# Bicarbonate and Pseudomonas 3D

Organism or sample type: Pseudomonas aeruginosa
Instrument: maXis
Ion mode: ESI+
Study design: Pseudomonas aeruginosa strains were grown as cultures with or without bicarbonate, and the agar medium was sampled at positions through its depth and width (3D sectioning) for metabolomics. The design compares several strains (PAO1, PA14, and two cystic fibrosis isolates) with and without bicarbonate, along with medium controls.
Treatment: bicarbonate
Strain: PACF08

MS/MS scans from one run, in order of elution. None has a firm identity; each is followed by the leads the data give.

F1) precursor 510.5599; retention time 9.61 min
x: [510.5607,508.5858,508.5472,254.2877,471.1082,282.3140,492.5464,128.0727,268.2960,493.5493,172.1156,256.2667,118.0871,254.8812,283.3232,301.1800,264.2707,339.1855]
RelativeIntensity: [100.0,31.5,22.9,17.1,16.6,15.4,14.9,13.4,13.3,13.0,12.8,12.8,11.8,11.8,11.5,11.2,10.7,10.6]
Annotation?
Best ion formula, uncertain: C34H72NO+.

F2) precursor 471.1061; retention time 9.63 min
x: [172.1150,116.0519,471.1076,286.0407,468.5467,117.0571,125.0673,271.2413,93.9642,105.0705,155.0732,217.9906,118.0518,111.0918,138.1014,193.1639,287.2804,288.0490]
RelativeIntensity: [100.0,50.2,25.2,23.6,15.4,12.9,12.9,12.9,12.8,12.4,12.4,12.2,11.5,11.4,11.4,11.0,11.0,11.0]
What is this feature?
By mass alone: 111.0918 C6H11N2+, 105.0705 C8H9+.

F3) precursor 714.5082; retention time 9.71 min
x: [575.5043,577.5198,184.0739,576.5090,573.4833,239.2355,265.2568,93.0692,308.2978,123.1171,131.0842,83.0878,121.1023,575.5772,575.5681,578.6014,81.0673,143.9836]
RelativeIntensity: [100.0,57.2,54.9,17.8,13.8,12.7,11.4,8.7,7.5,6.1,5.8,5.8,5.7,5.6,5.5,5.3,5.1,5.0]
ann: ["C37H67O4+","C37H69O4+","C5H15NO4P+",null,"C37H65O4+","C16H31O+",null,"C7H9+",null,"C9H15+","C10H11+",null,null,null,null,null,null,"C4H3NO3P+"]
Which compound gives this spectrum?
Best ion formula, uncertain: C39H73NO8P+.

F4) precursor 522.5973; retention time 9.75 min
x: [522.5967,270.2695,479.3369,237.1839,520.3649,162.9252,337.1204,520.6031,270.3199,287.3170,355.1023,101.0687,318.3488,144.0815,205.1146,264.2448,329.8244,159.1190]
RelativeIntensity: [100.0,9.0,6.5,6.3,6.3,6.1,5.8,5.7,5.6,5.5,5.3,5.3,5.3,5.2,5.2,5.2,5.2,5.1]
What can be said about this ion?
Best ion formula, uncertain: C36H76N+.

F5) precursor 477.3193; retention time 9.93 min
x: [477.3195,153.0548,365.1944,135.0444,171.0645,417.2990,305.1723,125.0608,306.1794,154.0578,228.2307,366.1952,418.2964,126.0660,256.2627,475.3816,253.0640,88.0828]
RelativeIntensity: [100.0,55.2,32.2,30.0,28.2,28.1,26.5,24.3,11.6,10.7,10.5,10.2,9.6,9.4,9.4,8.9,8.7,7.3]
ann: ["C26H46NaO6+ (precursor)","C8H9O3+","C18H30NaO6+","C8H7O2+","C8H11O4+",null,"C16H26NaO4+",null,null,null,null,null,null,null,null,null,null,null]
Identity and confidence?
Likely formula C26H46O6 ([M+Na]+, ion C26H46NaO6+).
Candidates for C26H46O6 [M+Na]+, with the chance of each: CCCCC(CC)COC(=O)C1CCC(OC(C)=O)CC1C(=O)OCC(CC)CCCC (in silico) 0.06; CCCCC(CC)COC(=O)C1CC(OC(C)=O)CC(C(=O)OCC(CC)CCCC)C1 (in silico) 0.04; something else 0.90

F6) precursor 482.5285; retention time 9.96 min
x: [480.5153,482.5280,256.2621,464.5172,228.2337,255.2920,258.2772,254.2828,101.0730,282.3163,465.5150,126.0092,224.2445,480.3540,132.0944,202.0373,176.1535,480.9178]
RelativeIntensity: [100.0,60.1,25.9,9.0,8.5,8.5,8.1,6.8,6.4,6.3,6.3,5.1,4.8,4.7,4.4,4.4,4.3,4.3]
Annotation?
Likely formula C32H67NO ([M+H]+, ion C32H68NO+).

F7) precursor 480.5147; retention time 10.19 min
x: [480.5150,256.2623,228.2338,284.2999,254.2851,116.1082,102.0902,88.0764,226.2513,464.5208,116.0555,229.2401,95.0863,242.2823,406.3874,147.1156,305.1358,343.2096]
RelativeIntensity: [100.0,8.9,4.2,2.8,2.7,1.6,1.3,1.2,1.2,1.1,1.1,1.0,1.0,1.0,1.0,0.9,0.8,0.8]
ann: ["C32H66NO+ (precursor)","C16H34NO+",null,null,"C17H36N+",null,"C5H12NO+","C4H10NO+","C15H32N+",null,null,null,"C7H11+","C16H36N+",null,null,null,null]
What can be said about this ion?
Likely formula C32H65NO ([M+H]+, ion C32H66NO+).
Candidates for C32H65NO [M+H]+, with the chance of each: N-hexadecylhexadecanamide, CCCCCCCCCCCCCCCCNC(=O)CCCCCCCCCCCCCCC 0.45; N-octadecyltetradecanamide, CCCCCCCCCCCCCCCCCCNC(=O)CCCCCCCCCCCCC 0.16; something else 0.39

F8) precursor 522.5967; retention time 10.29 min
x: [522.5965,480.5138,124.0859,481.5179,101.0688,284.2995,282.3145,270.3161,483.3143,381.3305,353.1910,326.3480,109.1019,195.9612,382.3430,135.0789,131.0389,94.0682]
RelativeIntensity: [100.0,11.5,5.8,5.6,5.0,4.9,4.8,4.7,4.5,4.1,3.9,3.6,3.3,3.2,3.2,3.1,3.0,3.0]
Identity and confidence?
Best ion formula, uncertain: C36H76N+.

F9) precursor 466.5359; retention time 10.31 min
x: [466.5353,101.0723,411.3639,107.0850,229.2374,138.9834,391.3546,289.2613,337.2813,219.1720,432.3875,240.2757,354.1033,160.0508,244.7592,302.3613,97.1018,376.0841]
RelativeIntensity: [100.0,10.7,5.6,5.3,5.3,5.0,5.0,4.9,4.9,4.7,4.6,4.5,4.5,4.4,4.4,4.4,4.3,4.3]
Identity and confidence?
Best ion formula, uncertain: C32H68N+. A better scan would help confirm this.

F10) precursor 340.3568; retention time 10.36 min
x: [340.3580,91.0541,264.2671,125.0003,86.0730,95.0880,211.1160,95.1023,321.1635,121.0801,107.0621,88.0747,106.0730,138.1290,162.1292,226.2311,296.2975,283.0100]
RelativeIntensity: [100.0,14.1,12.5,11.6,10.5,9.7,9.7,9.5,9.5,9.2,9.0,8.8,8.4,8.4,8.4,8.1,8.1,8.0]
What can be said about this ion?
Best ion formula, uncertain: C22H46NO+. A better scan would help confirm this.

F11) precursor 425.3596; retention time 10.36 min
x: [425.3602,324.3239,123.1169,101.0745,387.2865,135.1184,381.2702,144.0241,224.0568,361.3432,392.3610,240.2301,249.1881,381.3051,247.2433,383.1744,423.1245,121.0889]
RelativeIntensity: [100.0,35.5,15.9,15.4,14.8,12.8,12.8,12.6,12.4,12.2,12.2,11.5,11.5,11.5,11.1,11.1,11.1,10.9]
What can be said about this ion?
Precursor loses CH2O2 + H2O to 361.3432. By mass alone: 123.1169 C9H15+.

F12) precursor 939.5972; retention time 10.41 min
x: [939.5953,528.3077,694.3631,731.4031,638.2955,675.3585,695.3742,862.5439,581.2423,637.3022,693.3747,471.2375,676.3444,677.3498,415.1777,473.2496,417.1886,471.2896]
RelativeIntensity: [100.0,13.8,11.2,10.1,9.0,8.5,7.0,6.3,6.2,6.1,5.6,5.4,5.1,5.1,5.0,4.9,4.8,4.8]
ann: ["C56H84NaO10+ (precursor)",null,"C38H55NaO10+•",null,null,null,null,null,null,null,"C42H54NaO7+",null,null,null,"C23H27O7+",null,null,null]
What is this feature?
Best ion formula, uncertain: C56H84NaO10+. The call may need more than this one scan.
Candidates for C56H84O10 [M+Na]+, with the chance of each: CC(C)(C)c1cc(CCC(=O)OCC(CO)(COC(=O)CCc2cc(C(C)(C)C)c(O)c(C(C)(C)C)c2)COC(=O)CCc2cc(C(C)(C)C)c(O)c(C(C)(C)C)c2)cc(C(C)(C)C)c1O 0.23; COCC(COC(=O)CCc1cc(C(C)C)c(O)c(C(C)(C)C)c1)(COC(=O)CCc1cc(C(C)(C)C)c(O)c(C(C)(C)C)c1)COC(=O)CCc1cc(C(C)(C)C)c(O)c(C(C)(C)C)c1 0.04; something else 0.73

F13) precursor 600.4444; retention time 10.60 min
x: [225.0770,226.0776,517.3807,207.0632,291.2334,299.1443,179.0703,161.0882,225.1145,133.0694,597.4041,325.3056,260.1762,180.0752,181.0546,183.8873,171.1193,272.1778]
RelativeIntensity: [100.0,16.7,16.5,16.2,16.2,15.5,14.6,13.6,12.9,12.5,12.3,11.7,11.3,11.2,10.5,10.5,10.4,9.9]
ann: ["C11H13O5+",null,null,"C11H11O4+","C19H31O2+",null,"C10H11O3+",null,"C15H15NO+•",null,null,null,"C17H24O2+•",null,null,null,null,null]
What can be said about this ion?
Likely formula C33H58O8 ([M+NH4]+, ion C33H62NO8+). A better scan would help confirm this.

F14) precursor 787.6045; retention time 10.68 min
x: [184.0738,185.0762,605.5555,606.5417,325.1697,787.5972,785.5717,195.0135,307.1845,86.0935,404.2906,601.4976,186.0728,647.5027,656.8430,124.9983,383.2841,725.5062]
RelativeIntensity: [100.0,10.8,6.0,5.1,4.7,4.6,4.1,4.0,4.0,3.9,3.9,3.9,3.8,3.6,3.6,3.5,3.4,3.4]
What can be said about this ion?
Best ion formula, uncertain: C44H85NO8P+. The selected precursor is its M+1 isotope peak.

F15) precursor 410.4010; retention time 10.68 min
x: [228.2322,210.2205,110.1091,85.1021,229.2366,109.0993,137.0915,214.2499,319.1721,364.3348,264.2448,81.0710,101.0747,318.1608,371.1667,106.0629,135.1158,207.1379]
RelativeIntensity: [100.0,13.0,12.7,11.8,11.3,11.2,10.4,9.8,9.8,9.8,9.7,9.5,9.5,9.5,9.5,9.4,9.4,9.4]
ann: ["C14H30NO+","C14H28N+",null,"C6H13+",null,null,null,null,null,null,null,"C6H9+",null,null,null,null,"C10H15+",null]
Best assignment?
Best ion formula, uncertain: C26H52NO2+.
